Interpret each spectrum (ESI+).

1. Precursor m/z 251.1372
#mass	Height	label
107.0504	0.07	C7H7O+
117.0330	0.12
120.0825	0.06	C8H10N+
131.0628	0.06
135.0444	0.23	C8H7O2+ (*C=Cc1ccc(O)c(O)c1)
145.0309	0.11
159.1185	0.05	C12H15+ (loss of CH4N2O3)
163.0403	1.00	C9H7O3+ caffeoyl acylium
164.0430	0.05
195.1087	0.07
Best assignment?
Likely Caffeoyl putrescin, NCCCCNC(=O)C=Cc1ccc(O)c(O)c1 (C13H18N2O3, [M+H]+). Estimated probability 0.87. Eluted at 29 s.
Structure candidates for C13H18N2O3 [M+H]+, most likely first: Caffeoyl putrescin, NCCCCNC(=O)C=Cc1ccc(O)c(O)c1 87% | something else 13%

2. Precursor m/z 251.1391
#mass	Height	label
89.0391	0.04
107.0492	0.03
117.0343	0.15	C8H5O+
135.0447	0.32	C8H7O2+ (*C=Cc1ccc(O)c(O)c1)
136.0483	0.02
145.0289	0.22
163.0401	1.00	C9H7O3+ caffeoyl acylium
164.0449	0.07
234.1126	0.02
What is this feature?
Likely Caffeoyl putrescin, NCCCCNC(=O)C=Cc1ccc(O)c(O)c1 (C13H18N2O3, [M+H]+). Estimated probability 0.88. Eluted at 56 s.
Structure candidates for C13H18N2O3 [M+H]+, most likely first: Caffeoyl putrescin, NCCCCNC(=O)C=Cc1ccc(O)c(O)c1 88% | something else 12%

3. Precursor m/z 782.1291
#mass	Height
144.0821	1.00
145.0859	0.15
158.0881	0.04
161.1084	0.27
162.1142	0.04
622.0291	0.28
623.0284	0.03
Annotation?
Small ions: 161.1084 C10H13N2+, 144.0821 C10H10N+. Eluted at 62 s.

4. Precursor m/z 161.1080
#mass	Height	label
91.0552	0.07	C7H7+ (loss of C3H6N2)
115.0551	0.14	C9H7+ (loss of CH6N2)
116.0595	0.04
117.0698	0.25	C9H9+ (loss of CH4N2)
128.0546	0.04
142.0683	0.03
143.0739	0.31	C10H9N+•
144.0816	1.00	C10H10N+ (loss of NH3)
145.0838	0.14
155.0621	0.09
Which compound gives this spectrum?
Likely Tryptamine, NCCc1c[nH]c2ccccc12 (C10H12N2, [M+H]+). Likely class: Indoles and derivatives. Estimated probability 0.83. Eluted at 80 s.
Structure candidates for C10H12N2 [M+H]+, most likely first: Tryptamine, NCCc1c[nH]c2ccccc12 83% | something else 17%

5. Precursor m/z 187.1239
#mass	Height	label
128.0635	0.12	C10H8+•
130.0666	0.13	C9H8N+ (loss of C3H7N)
143.0734	0.98	C10H9N+•
144.0811	0.28	C10H10N+ (loss of C2H5N)
154.0664	0.14
155.0725	0.29
158.0967	1.00	C11H12N+ (loss of CH3N)
159.0978	0.13
168.0789	0.13
170.0961	0.59
What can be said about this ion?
Tentatively Tetrahydroharman, CC1NCCc2c1[nH]c1ccccc21 (C12H14N2, [M+H]+). Estimated probability 0.63. Eluted at 179 s.
Structure candidates for C12H14N2 [M+H]+, most likely first: Tetrahydroharman, CC1NCCc2c1[nH]c1ccccc21 63% | 1-methyl-2,3,4,5-tetrahydro-1H-pyrido[4,3-b]indole, CC1NCCc2[nH]c3ccccc3c21 6% | something else 31%

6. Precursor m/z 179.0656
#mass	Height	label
91.0559	0.07	C7H7+ (loss of C2H4N2S)
109.0108	0.05	C6H5S+ (loss of C3H6N2)
135.0155	0.21	C7H5NS+•
136.0225	1.00	C7H6NS+ (loss of C2H5N)
150.0005	0.09
151.0343	0.05	C7H7N2S+ (loss of C2H4)
163.0320	0.09
164.0412	0.53	C8H8N2S+•
165.0412	0.12
179.0656	0.49	C9H11N2S+ (precursor)
Best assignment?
Tentatively N,N-dimethyl-1,3-benzothiazol-2-amine, CN(C)c1nc2ccccc2s1 (C9H10N2S, [M+H]+). Estimated probability 0.67. Eluted at 202 s.
Structure candidates for C9H10N2S [M+H]+, most likely first: N,N-dimethyl-1,3-benzothiazol-2-amine, CN(C)c1nc2ccccc2s1 67% | something else 33%

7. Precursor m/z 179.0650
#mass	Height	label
108.0045	0.09
109.0112	0.11	C6H5S+ (loss of C3H6N2)
135.0135	0.34	C7H5NS+•
136.0228	0.83	C7H6NS+ (loss of C2H5N)
137.0241	0.15
150.0004	0.13
163.0325	0.18	C8H7N2S+ (loss of CH4)
164.0412	0.96	C8H8N2S+•
165.0418	0.07
179.0645	1.00	C9H11N2S+ (precursor)
Which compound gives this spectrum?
Tentatively N,N-dimethyl-1,3-benzothiazol-2-amine, CN(C)c1nc2ccccc2s1 (C9H10N2S, [M+H]+). Estimated probability 0.67. Eluted at 204 s.
Structure candidates for C9H10N2S [M+H]+, most likely first: N,N-dimethyl-1,3-benzothiazol-2-amine, CN(C)c1nc2ccccc2s1 67% | something else 33%

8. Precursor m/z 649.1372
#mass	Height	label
271.1190	0.05
324.0279	0.04
325.0310	0.07
329.1620	0.04
487.0851	1.00	C21H20NaO12+
488.0862	0.22
489.0893	0.08
649.1396	0.96	C27H30NaO17+ (precursor)
Best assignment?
[M+Na]+ of C27H30O17; a weak lead is q-Gal-glu, O=c1c(OC2OC(CO)C(O)C(O)C2O)c(-c2ccc(O)c(O)c2)oc2cc(OC3OC(CO)C(O)C(O)C3O)cc(O)c12 or something close to it. Likely class: Flavonoids. Estimated probability 0.52. Eluted at 214 s.

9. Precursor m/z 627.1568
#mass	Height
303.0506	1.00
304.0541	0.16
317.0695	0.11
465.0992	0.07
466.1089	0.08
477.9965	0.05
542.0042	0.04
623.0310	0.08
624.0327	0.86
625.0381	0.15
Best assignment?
Ion formula C27H31O17+; adduct and structure open. Eluted at 216 s.

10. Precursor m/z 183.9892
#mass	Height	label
108.0037	0.26	C6H4S+•
109.0071	0.02
122.0067	0.28	C6H4NS+ (loss of CH2OS)
123.0101	0.03
130.0411	0.07
138.9678	0.07
165.9788	1.00	C7H4NS2+ (loss of H2O)
166.9831	0.15
167.9751	0.07
183.9894	0.03	C7H6NOS2+ (precursor)
What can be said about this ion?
Tentatively 2-hydroxysulfanyl-1,3-benzothiazole, OSc1nc2ccccc2s1 (C7H5NOS2, [M+H]+). Estimated probability 0.60. Eluted at 265 s.
Structure candidates for C7H5NOS2 [M+H]+, most likely first: 2-hydroxysulfanyl-1,3-benzothiazole, OSc1nc2ccccc2s1 60% | something else 40%

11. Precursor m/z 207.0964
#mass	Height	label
122.0064	0.09	C6H4NS+ (loss of C5H11N)
123.0150	0.10
136.0233	0.16	C7H6NS+ (loss of C4H9N)
150.0259	1.00	C7H6N2S+•
151.0331	0.84	C7H7N2S+ (loss of C4H8)
163.0327	0.55	C8H7N2S+ (loss of C3H8)
165.9791	0.36
178.0554	0.19
179.0642	0.60	C9H11N2S+ (loss of C2H4)
207.0958	0.62	C11H15N2S+ (precursor)
Identity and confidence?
Tentatively N,N-diethyl-1,3-benzothiazol-2-amine, CCN(CC)c1nc2ccccc2s1 (C11H14N2S, [M+H]+). Estimated probability 0.65. Eluted at 273 s.
Structure candidates for C11H14N2S [M+H]+, most likely first: N,N-diethyl-1,3-benzothiazol-2-amine, CCN(CC)c1nc2ccccc2s1 65% | something else 35%

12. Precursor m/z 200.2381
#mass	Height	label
103.0536	0.01
111.0816	0.01
114.1279	0.03	C7H16N+ (loss of C6H14)
116.1438	0.22	C7H18N+ (loss of C6H12)
117.1476	0.05
121.0940	0.01
155.0625	0.01
163.0342	0.01
174.0540	0.02
200.2380	1.00	C13H30N+ (precursor)
Best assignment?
Ion formula C13H30N+; adduct and structure open. Likely class: Organonitrogen compounds. This scan alone may not settle the call. Estimated probability 0.98. Eluted at 312 s.

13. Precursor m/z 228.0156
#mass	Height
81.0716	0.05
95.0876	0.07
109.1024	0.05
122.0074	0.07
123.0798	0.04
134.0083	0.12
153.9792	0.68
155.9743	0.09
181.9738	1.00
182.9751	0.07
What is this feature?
Formula candidates: C9H10NO2S2+ (49% of fragment height); C6H6ClF3N3O+ (42% of fragment height); C8H6NO7+ (41% of fragment height). Top candidate: [M+H]+ of C9H9NO2S2. Under C9H10NO2S2+: fragments: 181.9738 C7H4NOS2+, 153.9792 C6H4NS2+, 122.0074 C6H4NS+, 81.0716 C6H9+. Precursor loses C2H6O to 181.9738. Eluted at 329 s.

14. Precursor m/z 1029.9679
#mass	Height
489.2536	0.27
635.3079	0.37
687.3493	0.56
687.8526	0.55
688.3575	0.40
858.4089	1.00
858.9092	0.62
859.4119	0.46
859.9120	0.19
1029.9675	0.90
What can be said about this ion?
No annotation. Eluted at 340 s.

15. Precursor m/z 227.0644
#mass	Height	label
80.0497	0.04	C5H6N+
92.0507	0.05	C6H6N+
93.0596	0.03
118.0533	0.04	C7H6N2+•
123.0817	0.06
124.0227	0.26	C6H6NS+
149.0168	0.09	C7H5N2S+ (loss of C6H6)
150.0242	0.06
194.0840	0.07	C13H10N2+•
227.0643	1.00	C13H11N2S+ (precursor)
What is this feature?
Tentatively N-phenyl-1,3-benzothiazol-2-amine, c1ccc(Nc2nc3ccccc3s2)cc1 (C13H10N2S, [M+H]+). Likely class: Benzothiazoles. Estimated probability 0.53. Eluted at 371 s.
Structure candidates for C13H10N2S [M+H]+, most likely first: N-phenyl-1,3-benzothiazol-2-amine, c1ccc(Nc2nc3ccccc3s2)cc1 53% | something else 47%

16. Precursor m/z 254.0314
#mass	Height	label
123.0796	0.03
136.0215	0.20	C7H6NS+ (*c1nc2ccccc2s1)
137.0954	0.05
166.9861	0.06
167.9880	0.03
179.9948	1.00	C8H6NS2+ (*CSc1nc2ccccc2s1)
180.9961	0.08
181.9914	0.05
207.9907	0.13	C9H6NOS2+ (loss of C2H6O)
208.9926	0.03
Which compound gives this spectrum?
Likely ethyl 2-(1,3-benzothiazol-2-ylsulfanyl)acetate, CCOC(=O)CSc1nc2ccccc2s1 (C11H11NO2S2, [M+H]+). Likely class: Benzothiazoles. Estimated probability 0.73. Eluted at 373 s.
Structure candidates for C11H11NO2S2 [M+H]+, most likely first: ethyl 2-(1,3-benzothiazol-2-ylsulfanyl)acetate, CCOC(=O)CSc1nc2ccccc2s1 73% | something else 27%

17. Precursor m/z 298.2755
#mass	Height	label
79.0550	0.11	C6H7+
81.0719	0.21
91.0549	0.12	C7H7+
95.0870	0.23	C7H11+
107.0866	0.30	C8H11+
119.0857	0.11	C9H11+
250.2552	0.37	C17H32N+ (loss of CH4O2)
262.2525	0.22
280.2641	1.00	C18H34NO+ (loss of H2O)
281.2668	0.27
Best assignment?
Likely the lipid SPB 18:2;O2 (C18H35NO2, [M+H]+). Estimated probability 0.75. Eluted at 384 s.

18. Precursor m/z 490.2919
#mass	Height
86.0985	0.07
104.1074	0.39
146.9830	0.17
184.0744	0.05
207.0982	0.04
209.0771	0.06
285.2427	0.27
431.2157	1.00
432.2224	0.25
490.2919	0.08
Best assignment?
Ion formula C22H46NNaO7P+; adduct and structure open. This scan alone may not settle the call. Eluted at 387 s.

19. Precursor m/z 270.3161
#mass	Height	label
85.1014	0.03
102.1294	0.06	C6H16N+
109.0672	0.02
123.0796	0.03
133.1023	0.03
137.0964	0.03
184.2031	0.04
186.2229	0.81	C12H28N+ (loss of C6H12)
187.2279	0.07
270.3159	1.00	C18H40N+ (precursor)
What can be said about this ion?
Ion formula C18H40N+; adduct and structure open. Likely class: Organonitrogen compounds. This scan alone may not settle the call. Estimated probability 0.96. Eluted at 391 s.

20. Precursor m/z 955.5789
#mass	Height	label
184.0766	0.13	C12H10NO+
337.2740	0.85
338.2800	0.16
460.2812	0.17
478.2943	1.00	C23H45NO7P+
479.3005	0.17
483.2491	0.12
520.3411	0.47
521.3424	0.18
542.3182	0.21
Identity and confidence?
Tentative composition C46H89N2O14P2+. Estimated probability 0.59. Eluted at 407 s.

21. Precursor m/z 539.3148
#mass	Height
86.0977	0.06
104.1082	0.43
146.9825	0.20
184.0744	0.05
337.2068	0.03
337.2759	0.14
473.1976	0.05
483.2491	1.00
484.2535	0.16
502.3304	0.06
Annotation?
Small ions: 104.1082 C5H14NO+, 86.0977 C5H12N+. Eluted at 409 s.

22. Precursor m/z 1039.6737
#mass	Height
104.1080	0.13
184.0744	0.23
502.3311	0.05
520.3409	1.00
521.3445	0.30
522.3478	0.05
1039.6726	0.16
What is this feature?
Tentative composition C52H101N2O14P2+. Some main peaks are unassigned, so the spectrum may be mixed. Eluted at 410 s.

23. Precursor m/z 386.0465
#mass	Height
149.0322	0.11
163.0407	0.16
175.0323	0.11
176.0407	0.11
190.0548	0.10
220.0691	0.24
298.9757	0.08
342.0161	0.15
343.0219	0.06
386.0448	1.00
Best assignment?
C18H16N3OS3+; most likely C18H15N3OS3 as [M+H]+. No structure assigned. Eluted at 414 s.

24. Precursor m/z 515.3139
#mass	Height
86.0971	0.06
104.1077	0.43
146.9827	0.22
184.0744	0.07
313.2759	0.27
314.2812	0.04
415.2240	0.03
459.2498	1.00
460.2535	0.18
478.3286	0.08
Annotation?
Small ions: 104.1077 C5H14NO+, 86.0971 C5H12N+. Eluted at 423 s.

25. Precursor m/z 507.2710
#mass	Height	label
123.0417	0.11
176.9942	0.39	C3H7NaO5P+
195.0030	1.00	C3H9NaO6P+
269.0409	0.14
313.2749	0.98	C19H37O3+
314.2784	0.23
415.2287	0.10	C21H36O6P+ (loss of CH9NaO3)
416.2220	0.09
433.2430	0.09
507.2702	0.89	C22H45NaO9P+ (precursor)
Identity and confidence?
Likely the lipid LPG 16:0 (C22H45O9P, [M+Na]+). Estimated probability 0.79. Eluted at 429 s.

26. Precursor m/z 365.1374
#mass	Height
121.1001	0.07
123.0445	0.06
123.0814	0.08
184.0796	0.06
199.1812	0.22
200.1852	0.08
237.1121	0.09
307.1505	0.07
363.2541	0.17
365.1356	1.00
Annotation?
Tentative composition C20H22NaO5+. Another ion of the same compound would help confirm this. Eluted at 432 s.

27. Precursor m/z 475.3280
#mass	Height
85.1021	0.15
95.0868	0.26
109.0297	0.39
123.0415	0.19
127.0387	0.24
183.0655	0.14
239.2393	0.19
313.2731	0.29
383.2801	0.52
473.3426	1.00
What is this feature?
Small ions: 109.0297 C6H5O2+, 95.0868 C7H11+, 85.1021 C6H13+. Eluted at 444 s.

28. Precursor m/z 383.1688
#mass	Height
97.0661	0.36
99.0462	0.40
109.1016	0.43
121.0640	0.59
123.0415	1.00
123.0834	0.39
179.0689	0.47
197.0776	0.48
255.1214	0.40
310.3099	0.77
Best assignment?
Small ions: 109.1016 C8H13+, 97.0661 C6H9O+. Eluted at 447 s.

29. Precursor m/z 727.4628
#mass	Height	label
123.0412	0.03
137.0593	0.03
177.0889	0.02	C9H14NaO2+
195.0992	0.02	C9H16NaO3+
197.0788	0.03
209.0781	0.03
253.1033	0.02	C20H13+
311.1509	0.02
337.1230	0.02
727.4613	1.00	C37H68NaO12+ (precursor)
Annotation?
Tentative composition C37H68NaO12+. Another ion of the same compound would help confirm this. Estimated probability 0.71. Eluted at 452 s.

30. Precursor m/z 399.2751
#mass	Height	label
95.0864	0.72	C7H11+
97.0301	0.82	C5H5O2+
99.0460	0.71	C5H7O2+
109.1019	0.68	C8H13+
121.1024	0.83	C9H13+
123.0412	0.67
123.0793	0.58
127.0396	1.00	C6H7O3+
209.0799	0.96
237.2230	0.72	C16H29O+
What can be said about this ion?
Tentative composition C22H39O6+. Estimated probability 0.80. Eluted at 461 s.

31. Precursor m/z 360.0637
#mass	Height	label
124.0224	0.04	C6H6NS+
224.0414	0.66	C13H8N2S+•
225.0455	0.16
226.0394	0.04
257.0214	0.44	C13H9N2S2+
258.0238	0.08
259.0156	0.06
326.0755	0.02
358.3734	0.02
360.0638	1.00	C20H14N3S2+ (precursor)
Which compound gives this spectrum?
Tentative composition C20H14N3S2+. Estimated probability 0.58. Eluted at 478 s.

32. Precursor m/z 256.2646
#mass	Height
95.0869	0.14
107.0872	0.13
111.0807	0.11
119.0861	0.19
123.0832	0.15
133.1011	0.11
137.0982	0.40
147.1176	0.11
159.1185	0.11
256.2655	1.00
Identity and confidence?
Ion formula C16H34NO+; adduct and structure open. This scan alone may not settle the call. Eluted at 491 s.

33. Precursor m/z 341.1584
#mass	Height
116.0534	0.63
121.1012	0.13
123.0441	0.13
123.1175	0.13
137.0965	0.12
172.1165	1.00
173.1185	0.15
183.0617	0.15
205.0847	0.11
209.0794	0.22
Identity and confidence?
Tentative composition C15H26NaO7+. The call may need more than this one scan. Some main peaks are unassigned, so the spectrum may be mixed. Eluted at 497 s.

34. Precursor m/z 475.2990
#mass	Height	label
123.0424	0.03
147.1165	0.03
251.0481	1.00	C12H12O4P+
252.0515	0.16
307.1109	0.93	C16H20O4P+
308.1153	0.18
363.1731	0.75	C20H28O4P+
364.1759	0.20
365.1790	0.02
419.2358	0.05	C24H36O4P+ (loss of C4H8)
Which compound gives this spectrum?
C28H44O4P+; most likely C28H43O4P as [M+H]+. No structure assigned. Likely class: Organic phosphoric acids and derivatives. Estimated probability 0.90. Eluted at 499 s.
Structure candidates for C28H43O4P [M+H]+, most likely first: bis(2,4-ditert-butylphenyl) hydrogen phosphate, CC(C)(C)c1ccc(OP(=O)(O)Oc2ccc(C(C)(C)C)cc2C(C)(C)C)c(C(C)(C)C)c1 30% | bis(2,6-ditert-butylphenyl) hydrogen phosphate, CC(C)(C)c1cccc(C(C)(C)C)c1OP(=O)(O)Oc1c(C(C)(C)C)cccc1C(C)(C)C 7% | CC(C)(C)CC(C)(C)c1ccc(OP(=O)(O)Oc2ccc(C(C)(C)CC(C)(C)C)cc2)cc1 4% | bis(3,5-ditert-butylphenyl) hydrogen phosphate, CC(C)(C)c1cc(OP(=O)(O)Oc2cc(C(C)(C)C)cc(C(C)(C)C)c2)cc(C(C)(C)C)c1 3% | something else 56%

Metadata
Source given for the study: food metagenome
MS platform: maXis
Preparation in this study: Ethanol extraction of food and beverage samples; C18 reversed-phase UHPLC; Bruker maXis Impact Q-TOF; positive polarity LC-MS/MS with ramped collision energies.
Extract: ethanol
Method: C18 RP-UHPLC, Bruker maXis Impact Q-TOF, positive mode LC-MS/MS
Material: food and beverage
Data set: Global Foodomics dataset 3500
MassIVE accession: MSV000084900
